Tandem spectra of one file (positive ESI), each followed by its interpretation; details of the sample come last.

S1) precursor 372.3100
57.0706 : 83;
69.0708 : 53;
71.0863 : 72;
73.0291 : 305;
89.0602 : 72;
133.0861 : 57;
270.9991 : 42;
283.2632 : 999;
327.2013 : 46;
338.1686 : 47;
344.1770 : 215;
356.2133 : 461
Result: Ion formula probably C21H42NO4+. The call may need more than this one scan. (p = 0.69). Elutes at 683 s.
Annotated peaks: 283.2632 C18H35O2+ (loss of C3H7NO2); 73.0291 C3H5O2+; 71.0863 C5H11+; 69.0708 C5H9+; 57.0706 C4H9+

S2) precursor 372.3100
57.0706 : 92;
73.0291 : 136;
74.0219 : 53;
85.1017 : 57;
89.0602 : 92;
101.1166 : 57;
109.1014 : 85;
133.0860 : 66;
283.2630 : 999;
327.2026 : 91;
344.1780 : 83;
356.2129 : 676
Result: Ion formula probably C21H42NO4+. The call may need more than this one scan. (p = 0.66). Elutes at 684 s.
Annotated peaks: 283.2630 C18H35O2+ (loss of C3H7NO2); 109.1014 C8H13+; 85.1017 C6H13+; 73.0291 C3H5O2+; 57.0706 C4H9+

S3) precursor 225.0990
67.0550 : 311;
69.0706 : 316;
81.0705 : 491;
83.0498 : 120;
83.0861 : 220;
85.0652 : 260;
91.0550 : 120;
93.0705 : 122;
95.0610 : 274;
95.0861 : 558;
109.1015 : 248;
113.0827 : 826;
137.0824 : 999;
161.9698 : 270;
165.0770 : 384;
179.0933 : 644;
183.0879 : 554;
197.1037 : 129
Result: C9H13N4O3+; most likely C9H12N4O3 as [M+H]+. No structure assigned. A better scan would help confirm this. (p = 0.79). Elutes at 685 s.
Annotated peaks: 197.1037 C8H13N4O2+ (loss of CO); 183.0879 C7H11N4O2+ (loss of C2H2O); 179.0933 C8H11N4O+ (loss of CH2O2); 165.0770 C7H9N4O+ (loss of C2H4O2); 137.0824 C6H9N4+ (loss of C3H4O3); 113.0827 C4H9N4+; 95.0861 C7H11+; 95.0610 C5H7N2+; 93.0705 C7H9+; 91.0550 C7H7+; 85.0652 C5H9O+; 83.0861 C6H11+; 83.0498 C5H7O+; 81.0705 C6H9+; 69.0706 C5H9+; 67.0550 C5H7+

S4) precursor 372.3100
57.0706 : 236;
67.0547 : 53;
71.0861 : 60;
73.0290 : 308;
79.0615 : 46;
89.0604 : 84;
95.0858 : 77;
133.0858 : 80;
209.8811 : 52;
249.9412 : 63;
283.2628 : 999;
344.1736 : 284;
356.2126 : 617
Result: Ion formula probably C21H42NO4+. The call may need more than this one scan. (p = 0.69). Elutes at 686 s.
Annotated peaks: 283.2628 C18H35O2+ (loss of C3H7NO2); 95.0858 C7H11+; 73.0290 C3H5O2+; 71.0861 C5H11+; 67.0547 C5H7+; 57.0706 C4H9+

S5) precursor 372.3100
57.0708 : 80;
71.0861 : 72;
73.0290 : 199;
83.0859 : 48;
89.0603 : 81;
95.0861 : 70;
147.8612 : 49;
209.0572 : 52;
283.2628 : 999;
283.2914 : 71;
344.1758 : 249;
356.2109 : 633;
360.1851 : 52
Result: Ion formula probably C21H42NO4+. The call may need more than this one scan. (p = 0.69). Elutes at 687 s.
Annotated peaks: 283.2628 C18H35O2+ (loss of C3H7NO2); 95.0861 C7H11+; 83.0859 C6H11+; 73.0290 C3H5O2+; 71.0861 C5H11+; 57.0708 C4H9+

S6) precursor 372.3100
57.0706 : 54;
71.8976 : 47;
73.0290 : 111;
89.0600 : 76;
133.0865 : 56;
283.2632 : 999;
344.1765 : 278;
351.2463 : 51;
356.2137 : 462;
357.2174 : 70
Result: Ion formula probably C21H42NO4+. The call may need more than this one scan. (p = 0.63). Elutes at 688 s.
Annotated peaks: 283.2632 C18H35O2+ (loss of C3H7NO2); 73.0290 C3H5O2+; 57.0706 C4H9+

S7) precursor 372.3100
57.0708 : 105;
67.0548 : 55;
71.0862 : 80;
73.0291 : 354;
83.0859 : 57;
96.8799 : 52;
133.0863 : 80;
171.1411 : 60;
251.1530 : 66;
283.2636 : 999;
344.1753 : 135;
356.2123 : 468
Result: Ion formula probably C21H42NO4+. The call may need more than this one scan. (p = 0.70). Elutes at 689 s.
Annotated peaks: 283.2636 C18H35O2+ (loss of C3H7NO2); 83.0859 C6H11+; 73.0291 C3H5O2+; 71.0862 C5H11+; 67.0548 C5H7+; 57.0708 C4H9+

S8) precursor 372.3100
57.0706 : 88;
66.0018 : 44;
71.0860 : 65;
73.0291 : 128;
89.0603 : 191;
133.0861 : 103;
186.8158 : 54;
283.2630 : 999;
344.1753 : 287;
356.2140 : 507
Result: Ion formula probably C21H42NO4+. The call may need more than this one scan. (p = 0.67). Elutes at 691 s.
Annotated peaks: 283.2630 C18H35O2+ (loss of C3H7NO2); 73.0291 C3H5O2+; 71.0860 C5H11+; 57.0706 C4H9+

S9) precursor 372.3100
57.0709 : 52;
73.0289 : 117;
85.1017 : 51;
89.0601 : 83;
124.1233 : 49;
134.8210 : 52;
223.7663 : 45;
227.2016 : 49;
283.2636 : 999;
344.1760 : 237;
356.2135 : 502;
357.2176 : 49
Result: Ion formula probably C21H42NO4+. The call may need more than this one scan. (p = 0.67). Elutes at 692 s.
Annotated peaks: 283.2636 C18H35O2+ (loss of C3H7NO2); 227.2016 C14H27O2+; 85.1017 C6H13+; 73.0289 C3H5O2+; 57.0709 C4H9+

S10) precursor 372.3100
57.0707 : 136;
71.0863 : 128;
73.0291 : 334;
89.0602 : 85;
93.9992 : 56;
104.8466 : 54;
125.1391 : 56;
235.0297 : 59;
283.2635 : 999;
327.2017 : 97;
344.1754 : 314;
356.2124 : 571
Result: Ion formula probably C21H42NO4+. The call may need more than this one scan. (p = 0.69). Elutes at 693 s.
Annotated peaks: 283.2635 C18H35O2+ (loss of C3H7NO2); 73.0291 C3H5O2+; 71.0863 C5H11+; 57.0707 C4H9+

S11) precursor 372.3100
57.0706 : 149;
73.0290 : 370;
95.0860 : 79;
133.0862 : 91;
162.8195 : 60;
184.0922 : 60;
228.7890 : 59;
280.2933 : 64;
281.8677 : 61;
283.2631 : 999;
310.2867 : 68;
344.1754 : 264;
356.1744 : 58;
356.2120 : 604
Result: Ion formula probably C21H42NO4+. The call may need more than this one scan. (p = 0.60). Elutes at 695 s.
Annotated peaks: 283.2631 C18H35O2+ (loss of C3H7NO2); 95.0860 C7H11+; 73.0290 C3H5O2+; 57.0706 C4H9+

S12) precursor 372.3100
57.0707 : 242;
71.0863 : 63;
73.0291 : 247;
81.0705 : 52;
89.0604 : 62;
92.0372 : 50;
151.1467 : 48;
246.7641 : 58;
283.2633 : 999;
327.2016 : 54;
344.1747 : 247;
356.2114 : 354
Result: Ion formula probably C21H42NO4+. The call may need more than this one scan. (p = 0.69). Elutes at 697 s.
Annotated peaks: 283.2633 C18H35O2+ (loss of C3H7NO2); 81.0705 C6H9+; 73.0291 C3H5O2+; 71.0863 C5H11+; 57.0707 C4H9+

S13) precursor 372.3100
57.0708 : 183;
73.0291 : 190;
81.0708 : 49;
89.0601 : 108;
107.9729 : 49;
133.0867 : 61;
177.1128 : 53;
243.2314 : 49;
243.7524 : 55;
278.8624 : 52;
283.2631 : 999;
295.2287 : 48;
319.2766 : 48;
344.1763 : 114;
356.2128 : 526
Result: Ion formula probably C21H42NO4+. The call may need more than this one scan. (p = 0.60). Elutes at 698 s.
Annotated peaks: 295.2287 C18H31O3+ (loss of C3H11NO); 283.2631 C18H35O2+ (loss of C3H7NO2); 243.2314 C15H31O2+; 81.0708 C6H9+; 73.0291 C3H5O2+; 57.0708 C4H9+

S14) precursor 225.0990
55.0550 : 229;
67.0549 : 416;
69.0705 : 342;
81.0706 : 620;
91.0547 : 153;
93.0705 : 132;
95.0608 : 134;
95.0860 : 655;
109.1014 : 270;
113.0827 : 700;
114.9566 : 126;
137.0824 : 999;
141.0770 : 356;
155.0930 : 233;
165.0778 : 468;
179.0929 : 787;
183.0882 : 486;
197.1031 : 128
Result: C9H13N4O3+; most likely C9H12N4O3 as [M+H]+. No structure assigned. A better scan would help confirm this. (p = 0.79). Elutes at 698 s.
Annotated peaks: 197.1031 C8H13N4O2+ (loss of CO); 183.0882 C7H11N4O2+ (loss of C2H2O); 179.0929 C8H11N4O+ (loss of CH2O2); 165.0778 C7H9N4O+ (loss of C2H4O2); 155.0930 C6H11N4O+ (loss of C3H2O2); 141.0770 C5H9N4O+ (loss of C4H4O2); 137.0824 C6H9N4+ (loss of C3H4O3); 113.0827 C4H9N4+; 95.0860 C7H11+; 95.0608 C5H7N2+; 93.0705 C7H9+; 91.0547 C7H7+; 81.0706 C6H9+; 69.0705 C5H9+; 67.0549 C5H7+; 55.0550 C4H7+

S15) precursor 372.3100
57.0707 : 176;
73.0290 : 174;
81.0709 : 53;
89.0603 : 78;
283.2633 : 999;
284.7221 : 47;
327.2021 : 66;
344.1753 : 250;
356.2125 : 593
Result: Ion formula probably C21H42NO4+. The call may need more than this one scan. (p = 0.65). Elutes at 699 s.
Annotated peaks: 283.2633 C18H35O2+ (loss of C3H7NO2); 81.0709 C6H9+; 73.0290 C3H5O2+; 57.0707 C4H9+

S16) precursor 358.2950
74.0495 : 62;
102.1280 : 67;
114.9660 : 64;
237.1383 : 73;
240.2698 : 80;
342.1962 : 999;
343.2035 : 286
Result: Ion formula probably C20H40NO4+. This ion alone may not settle the call. Elutes at 700 s.

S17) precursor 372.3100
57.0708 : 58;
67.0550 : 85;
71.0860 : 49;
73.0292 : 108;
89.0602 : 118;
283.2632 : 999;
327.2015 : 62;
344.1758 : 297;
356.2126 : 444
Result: Ion formula probably C21H42NO4+. The call may need more than this one scan. (p = 0.68). Elutes at 700 s.
Annotated peaks: 283.2632 C18H35O2+ (loss of C3H7NO2); 73.0292 C3H5O2+; 71.0860 C5H11+; 67.0550 C5H7+; 57.0708 C4H9+

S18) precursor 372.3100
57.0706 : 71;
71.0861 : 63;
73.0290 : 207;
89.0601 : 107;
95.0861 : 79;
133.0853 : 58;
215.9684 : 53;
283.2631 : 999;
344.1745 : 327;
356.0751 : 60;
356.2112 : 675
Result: Ion formula probably C21H42NO4+. The call may need more than this one scan. (p = 0.71). Elutes at 701 s.
Annotated peaks: 283.2631 C18H35O2+ (loss of C3H7NO2); 95.0861 C7H11+; 73.0290 C3H5O2+; 71.0861 C5H11+; 57.0706 C4H9+

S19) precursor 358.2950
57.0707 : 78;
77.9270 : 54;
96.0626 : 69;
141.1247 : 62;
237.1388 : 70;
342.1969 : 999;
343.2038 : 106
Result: Ion formula probably C20H40NO4+. This ion alone may not settle the call. Elutes at 702 s.

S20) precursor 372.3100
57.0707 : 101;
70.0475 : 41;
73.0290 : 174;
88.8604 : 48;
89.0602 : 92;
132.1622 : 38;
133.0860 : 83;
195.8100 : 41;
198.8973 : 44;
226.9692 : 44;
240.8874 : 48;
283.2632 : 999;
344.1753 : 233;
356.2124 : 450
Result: Ion formula probably C21H42NO4+. The call may need more than this one scan. (p = 0.61). Elutes at 703 s.
Annotated peaks: 283.2632 C18H35O2+ (loss of C3H7NO2); 73.0290 C3H5O2+; 57.0707 C4H9+

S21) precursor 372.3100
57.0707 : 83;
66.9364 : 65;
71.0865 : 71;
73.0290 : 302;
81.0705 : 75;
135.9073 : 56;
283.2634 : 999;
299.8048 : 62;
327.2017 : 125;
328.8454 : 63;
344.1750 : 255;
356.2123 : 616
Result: Ion formula probably C21H42NO4+. The call may need more than this one scan. (p = 0.71). Elutes at 704 s.
Annotated peaks: 283.2634 C18H35O2+ (loss of C3H7NO2); 81.0705 C6H9+; 73.0290 C3H5O2+; 71.0865 C5H11+; 57.0707 C4H9+

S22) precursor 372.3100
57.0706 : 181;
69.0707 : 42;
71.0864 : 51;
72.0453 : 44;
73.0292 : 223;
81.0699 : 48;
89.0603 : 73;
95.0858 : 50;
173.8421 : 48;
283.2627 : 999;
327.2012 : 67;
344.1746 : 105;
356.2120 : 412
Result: Ion formula probably C21H42NO4+. The call may need more than this one scan. (p = 0.68). Elutes at 705 s.
Annotated peaks: 283.2627 C18H35O2+ (loss of C3H7NO2); 95.0858 C7H11+; 81.0699 C6H9+; 73.0292 C3H5O2+; 72.0453 C3H6NO+; 71.0864 C5H11+; 69.0707 C5H9+; 57.0706 C4H9+

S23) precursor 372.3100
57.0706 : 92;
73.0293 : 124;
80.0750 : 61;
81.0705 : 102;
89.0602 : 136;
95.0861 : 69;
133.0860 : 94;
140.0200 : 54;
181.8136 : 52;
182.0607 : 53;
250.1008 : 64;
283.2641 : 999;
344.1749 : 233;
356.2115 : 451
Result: Ion formula probably C21H42NO4+. The call may need more than this one scan. (p = 0.69). Elutes at 706 s.
Annotated peaks: 283.2641 C18H35O2+ (loss of C3H7NO2); 95.0861 C7H11+; 81.0705 C6H9+; 73.0293 C3H5O2+; 57.0706 C4H9+

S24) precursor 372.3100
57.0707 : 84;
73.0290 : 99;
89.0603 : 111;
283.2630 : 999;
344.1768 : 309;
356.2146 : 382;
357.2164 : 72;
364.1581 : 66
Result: Ion formula probably C21H42NO4+. The call may need more than this one scan. (p = 0.63). Elutes at 707 s.
Annotated peaks: 283.2630 C18H35O2+ (loss of C3H7NO2); 73.0290 C3H5O2+; 57.0707 C4H9+

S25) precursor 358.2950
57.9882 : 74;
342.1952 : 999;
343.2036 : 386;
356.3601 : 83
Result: Ion formula probably C20H40NO4+. A better scan would help confirm this. Elutes at 709 s.

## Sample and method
Organism: Papio
Acquired on: Q Exactive
Study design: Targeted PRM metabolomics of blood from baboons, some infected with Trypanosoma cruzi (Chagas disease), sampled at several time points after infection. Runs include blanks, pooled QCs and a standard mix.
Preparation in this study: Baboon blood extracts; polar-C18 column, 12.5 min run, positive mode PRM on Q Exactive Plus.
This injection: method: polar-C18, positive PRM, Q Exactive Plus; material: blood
Data set: Massive UTEP BB Pos PRM 04192019
